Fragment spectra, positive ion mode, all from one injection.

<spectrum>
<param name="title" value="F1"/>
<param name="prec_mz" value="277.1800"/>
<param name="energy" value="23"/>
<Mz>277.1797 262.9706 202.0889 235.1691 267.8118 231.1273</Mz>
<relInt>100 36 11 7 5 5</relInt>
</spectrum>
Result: Ion formula probably C17H25O3+. This scan alone may not settle the call. Retention 2.7 min.

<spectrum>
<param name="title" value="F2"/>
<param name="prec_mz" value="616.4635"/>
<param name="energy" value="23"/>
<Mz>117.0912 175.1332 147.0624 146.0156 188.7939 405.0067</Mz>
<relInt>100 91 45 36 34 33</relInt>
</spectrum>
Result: [M+NH4]+ of C30H62O11; probably PPG (10), CC(O)COC(C)COC(C)COC(C)COC(C)COC(C)COC(C)COC(C)COC(C)COC(C)CO or a near isomer. Class: Organooxygen compounds. This scan alone may not settle the call. Estimated probability 0.79. Retention 2.8 min.
Peaks: 117.0912 = C6H13O2+; 175.1332 = C9H19O3+
Chance of each structure for C30H62O11 [M+NH4]+: 31% PPG (10), CC(O)COC(C)COC(C)COC(C)COC(C)COC(C)COC(C)COC(C)COC(C)COC(C)CO; 69% something else

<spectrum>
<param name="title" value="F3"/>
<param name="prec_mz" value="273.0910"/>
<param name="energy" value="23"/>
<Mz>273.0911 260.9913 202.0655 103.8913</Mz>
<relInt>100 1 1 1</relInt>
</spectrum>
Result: Ion formula probably C19H13O2+. This scan alone may not settle the call. Retention 2.8 min.

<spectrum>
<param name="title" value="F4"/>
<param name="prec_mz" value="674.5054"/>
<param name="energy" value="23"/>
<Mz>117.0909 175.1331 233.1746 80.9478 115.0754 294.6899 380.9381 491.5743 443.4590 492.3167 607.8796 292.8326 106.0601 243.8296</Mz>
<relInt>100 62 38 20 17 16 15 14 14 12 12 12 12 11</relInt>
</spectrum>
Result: [M+NH4]+ of C33H68O12, probably PPG (11), CC(O)COC(C)COC(C)COC(C)COC(C)COC(C)COC(C)COC(C)COC(C)COC(C)COC(C)CO. This scan alone may not settle the call. Estimated probability 0.76. Retention 2.8 min.
Peaks: 115.0754 = C6H11O2+; 117.0909 = C6H13O2+; 175.1331 = C9H19O3+; 233.1746 = C12H25O4+
Chance of each structure for C33H68O12 [M+NH4]+: 76% PPG (11), CC(O)COC(C)COC(C)COC(C)COC(C)COC(C)COC(C)COC(C)COC(C)COC(C)COC(C)CO; 24% something else

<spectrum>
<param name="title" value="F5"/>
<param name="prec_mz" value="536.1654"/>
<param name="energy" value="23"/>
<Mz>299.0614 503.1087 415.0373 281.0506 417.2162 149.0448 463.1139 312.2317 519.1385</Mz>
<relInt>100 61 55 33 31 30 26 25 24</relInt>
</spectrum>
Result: Losses from the precursor: NH3 to 519.1385. Retention 2.8 min.

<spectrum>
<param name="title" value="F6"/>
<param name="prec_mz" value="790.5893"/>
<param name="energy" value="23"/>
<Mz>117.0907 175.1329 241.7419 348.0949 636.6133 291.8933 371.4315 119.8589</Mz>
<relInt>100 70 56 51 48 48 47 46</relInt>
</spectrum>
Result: Composition C39H84NO14+; not identified further. This scan alone may not settle the call. Retention 2.7 min.

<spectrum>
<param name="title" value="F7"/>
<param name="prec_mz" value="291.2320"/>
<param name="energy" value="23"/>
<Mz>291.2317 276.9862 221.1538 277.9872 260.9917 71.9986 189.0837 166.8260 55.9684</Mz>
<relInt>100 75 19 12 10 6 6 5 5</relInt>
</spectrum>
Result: Ion formula probably C19H31O2+. This scan alone may not settle the call. The spectrum may be mixed. Retention 2.8 min.

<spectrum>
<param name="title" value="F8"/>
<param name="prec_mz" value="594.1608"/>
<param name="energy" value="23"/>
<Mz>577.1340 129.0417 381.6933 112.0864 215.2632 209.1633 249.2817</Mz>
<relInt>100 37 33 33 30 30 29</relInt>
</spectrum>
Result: Ion formula probably C30H28NO12+. This scan alone may not settle the call. Some main peaks are unassigned, so the spectrum may be mixed. Retention 2.8 min.

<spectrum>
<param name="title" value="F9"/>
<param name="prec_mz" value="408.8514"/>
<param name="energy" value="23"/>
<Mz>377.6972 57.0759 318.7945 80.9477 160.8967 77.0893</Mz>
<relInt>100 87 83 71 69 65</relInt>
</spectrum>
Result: Likely inorganic or metal-containing ion. Estimated probability 0.65. The spectrum may be mixed. Retention 2.7 min.

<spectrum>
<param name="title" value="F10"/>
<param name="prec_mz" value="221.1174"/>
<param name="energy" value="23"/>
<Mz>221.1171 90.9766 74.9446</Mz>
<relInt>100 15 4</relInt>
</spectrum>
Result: Ion formula probably C13H17O3+. This scan alone may not settle the call. The spectrum may be mixed. Retention 2.7 min.

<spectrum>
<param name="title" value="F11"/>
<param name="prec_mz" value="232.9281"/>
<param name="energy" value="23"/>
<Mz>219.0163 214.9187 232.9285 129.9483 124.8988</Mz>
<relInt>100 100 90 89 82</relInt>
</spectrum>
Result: Likely inorganic or metal-containing ion. Estimated probability 0.65. The spectrum may be mixed. Retention 2.8 min.

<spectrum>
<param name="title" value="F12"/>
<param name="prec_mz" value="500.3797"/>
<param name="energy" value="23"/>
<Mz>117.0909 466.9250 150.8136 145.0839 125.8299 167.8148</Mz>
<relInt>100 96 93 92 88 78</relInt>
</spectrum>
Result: Composition C24H54NO9+; not identified further. This scan alone may not settle the call. Some main peaks are unassigned, so the spectrum may be mixed. Retention 2.8 min.

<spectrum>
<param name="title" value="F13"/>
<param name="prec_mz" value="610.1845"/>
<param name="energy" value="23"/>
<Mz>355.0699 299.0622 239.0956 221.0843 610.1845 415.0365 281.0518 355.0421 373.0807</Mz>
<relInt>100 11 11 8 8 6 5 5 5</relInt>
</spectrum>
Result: Likely siloxane background ion. Estimated probability 0.95. Retention 2.8 min.

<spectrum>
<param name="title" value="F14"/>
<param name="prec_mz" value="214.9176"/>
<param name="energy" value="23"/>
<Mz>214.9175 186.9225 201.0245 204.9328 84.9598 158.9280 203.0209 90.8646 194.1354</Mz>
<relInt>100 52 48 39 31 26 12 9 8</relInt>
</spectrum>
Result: Likely inorganic or metal-containing ion. Estimated probability 0.80. Retention 2.7 min.

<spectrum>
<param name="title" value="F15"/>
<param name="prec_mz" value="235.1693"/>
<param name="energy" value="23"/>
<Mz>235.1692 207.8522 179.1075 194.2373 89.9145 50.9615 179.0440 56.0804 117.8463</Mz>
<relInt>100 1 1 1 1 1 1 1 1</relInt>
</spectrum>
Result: Composition C15H23O2+; not identified further. This scan alone may not settle the call. Retention 2.7 min.

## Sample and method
Species: Homo sapiens
Mass spectrometer: Thermo Orbitrap Exploris 240
Strain: HFF-hTERT fibroblasts
Time: 72 hours post infection
Material: cultured fibroblast cells
Treatment: mock infection
Sample: infection status: Uninfected
Title: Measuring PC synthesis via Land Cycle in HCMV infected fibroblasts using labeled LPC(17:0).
